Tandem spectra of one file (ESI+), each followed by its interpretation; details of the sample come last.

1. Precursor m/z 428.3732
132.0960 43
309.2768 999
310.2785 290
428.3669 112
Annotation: Ranked ion formulas (unconfirmed): C25H50NO4+ (score 0.57, explains 43%). The first would be C25H49NO4 as [M+H]+. Retention time: 6.3 min.

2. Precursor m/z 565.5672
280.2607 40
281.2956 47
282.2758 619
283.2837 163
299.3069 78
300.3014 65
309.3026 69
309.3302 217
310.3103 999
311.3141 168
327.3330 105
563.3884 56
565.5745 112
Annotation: [M+H]+ of C36H72N2O2; probably N-[2-(hexadecanoylamino)ethyl]octadecanamide, CCCCCCCCCCCCCCCCCC(=O)NCCNC(=O)CCCCCCCCCCCCCCC or a near isomer. Confidence 0.72. Retention time: 6.4 min.
Peaks: 327.3330 C20H43N2O+ | 310.3103 C20H40NO+ | 282.2758 C18H36NO+ | 281.2956 C18H37N2+ | 280.2607 C18H34NO+
Possible structures for C36H72N2O2 [M+H]+ (probability): N-[2-(hexadecanoylamino)ethyl]octadecanamide, CCCCCCCCCCCCCCCCCC(=O)NCCNC(=O)CCCCCCCCCCCCCCC: 0.72 | not listed: 0.28

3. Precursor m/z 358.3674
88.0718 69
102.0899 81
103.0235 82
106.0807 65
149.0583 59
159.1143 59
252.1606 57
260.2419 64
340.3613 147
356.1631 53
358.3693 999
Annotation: Ion formula probably C22H48NO2+. Retention time: 6.4 min.

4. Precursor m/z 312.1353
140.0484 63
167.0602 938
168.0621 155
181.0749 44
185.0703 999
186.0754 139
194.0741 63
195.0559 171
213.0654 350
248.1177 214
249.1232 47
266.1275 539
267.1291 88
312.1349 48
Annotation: [M+H]+ of C17H17N3O3; best candidate, uncertain: CC(C)C(NC(=O)c1cc2c(cn1)[nH]c1ccccc12)C(=O)O. Confidence 0.58. Retention time: 6.1 min.
Peaks: 312.1349 precursor | 266.1275 C16H16N3O+ (loss of CH2O2) | 248.1177 C16H14N3+ (loss of CH2O2 + H2O) | 213.0654 C12H9N2O2+ (loss of C5H9NO) | 195.0559 C12H7N2O+ (loss of C5H11NO2) | 185.0703 C11H9N2O+ (loss of C6H9NO2) | 181.0749 C12H9N2+ (loss of C5H9NO3) | 167.0602 C11H7N2+ (loss of C6H11NO3) | 140.0484 C10H6N+ (loss of C7H12N2O3)
Possible structures for C17H17N3O3 [M+H]+ (probability): CC(C)C(NC(=O)c1cc2c(cn1)[nH]c1ccccc12)C(=O)O: 0.58 | CC(C)C(NC(=O)c1nccc2c1[nH]c1ccccc12)C(=O)O (in silico): 0.05 | not listed: 0.37

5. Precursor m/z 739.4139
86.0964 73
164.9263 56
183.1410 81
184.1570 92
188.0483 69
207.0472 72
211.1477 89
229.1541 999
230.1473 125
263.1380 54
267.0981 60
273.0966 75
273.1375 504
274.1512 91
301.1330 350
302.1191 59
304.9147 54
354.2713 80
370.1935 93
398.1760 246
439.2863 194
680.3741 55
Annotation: Likely formula C37H54N8O8 ([M+H]+, ion C37H55N8O8+). A better scan would help confirm this. Confidence 0.76. Retention time: 6.1 min.
Peaks: 680.3741 C35H50N7O7+ (loss of C2H5NO) | 302.1191 C9H16N7O5+ | 263.1380 C14H19N2O3+ | 229.1541 C11H21N2O3+ | 211.1477 C16H19+ | 86.0964 C5H12N+

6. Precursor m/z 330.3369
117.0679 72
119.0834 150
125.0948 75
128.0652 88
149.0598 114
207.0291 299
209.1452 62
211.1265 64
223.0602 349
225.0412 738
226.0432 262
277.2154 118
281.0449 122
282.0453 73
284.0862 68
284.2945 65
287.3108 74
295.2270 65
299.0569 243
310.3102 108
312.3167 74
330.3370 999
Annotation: Ion formula probably C20H44NO2+. Much of the strong signal is not assigned to this ion. Retention time: 6.2 min.

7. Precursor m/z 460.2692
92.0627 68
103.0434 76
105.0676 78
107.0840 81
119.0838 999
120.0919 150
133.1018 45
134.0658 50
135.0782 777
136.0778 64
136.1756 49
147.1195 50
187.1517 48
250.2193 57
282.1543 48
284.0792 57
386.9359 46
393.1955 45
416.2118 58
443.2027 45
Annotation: Ion formula C26H38NO6+; adduct and structure open. A better scan would help confirm this. Confidence 0.95. Retention time: 6.2 min.
Peaks: 133.1018 C10H13+ | 119.0838 C9H11+ | 107.0840 C8H11+

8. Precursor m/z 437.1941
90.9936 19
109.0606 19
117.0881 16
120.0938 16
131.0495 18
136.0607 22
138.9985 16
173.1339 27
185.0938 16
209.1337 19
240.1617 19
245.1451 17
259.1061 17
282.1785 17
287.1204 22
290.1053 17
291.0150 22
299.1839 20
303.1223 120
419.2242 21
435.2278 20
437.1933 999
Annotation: Ion formula C24H30NaO6+; adduct and structure open. A better scan would help confirm this. Retention time: 6.2 min.

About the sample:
Sample origin: Staphylococcus aureus
MS platform: impact
Medium: CA-MHB
Method: positive polarity, MS2
Time: 0.75 h
Strain: D592
Study: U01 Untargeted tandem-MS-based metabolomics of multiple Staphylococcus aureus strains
Tags: staphylococcus aureus, Tandem-MS, MS/MS, Untargeted
